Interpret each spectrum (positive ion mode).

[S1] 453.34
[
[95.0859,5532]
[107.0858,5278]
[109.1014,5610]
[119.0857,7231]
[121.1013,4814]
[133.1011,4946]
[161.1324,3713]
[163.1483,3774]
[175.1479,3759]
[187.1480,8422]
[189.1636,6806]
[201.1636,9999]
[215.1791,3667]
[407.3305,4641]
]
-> Low-mass fragments fit 163.1483 C12H19+, 161.1324 C12H17+, 133.1011 C10H13+, 119.0857 C9H11+, 109.1014 C8H13+, 107.0858 C8H11+, 95.0859 C7H11+. Elutes at 6.5 min.

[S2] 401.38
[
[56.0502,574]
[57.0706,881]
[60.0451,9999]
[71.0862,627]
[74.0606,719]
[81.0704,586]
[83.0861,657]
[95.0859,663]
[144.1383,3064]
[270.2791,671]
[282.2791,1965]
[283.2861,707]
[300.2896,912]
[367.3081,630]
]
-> Tentative composition C24H50NO3+. What was isolated is the M+1 isotope of that ion. Elutes at 6.5 min.

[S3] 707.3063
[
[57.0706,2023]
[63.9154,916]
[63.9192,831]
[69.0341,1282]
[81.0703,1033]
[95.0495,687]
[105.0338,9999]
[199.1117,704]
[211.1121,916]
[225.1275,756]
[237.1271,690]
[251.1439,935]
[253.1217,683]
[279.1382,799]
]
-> Low-mass fragments fit 95.0495 C6H7O+, 81.0703 C6H9+, 69.0341 C4H5O+, 57.0706 C4H9+. Elutes at 6.5 min.

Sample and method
Sample origin: Euphorbiaceae
MS platform: Q-Exactive Plus
Preparation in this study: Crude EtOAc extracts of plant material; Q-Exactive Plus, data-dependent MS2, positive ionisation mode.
Material: plant crude extract
Method: Q-Exactive Plus, ddMS2, positive mode
Extract: ethyl acetate
Setting: New Caledonia
Study: New Caledonian Euphorbiaceae part1
MassIVE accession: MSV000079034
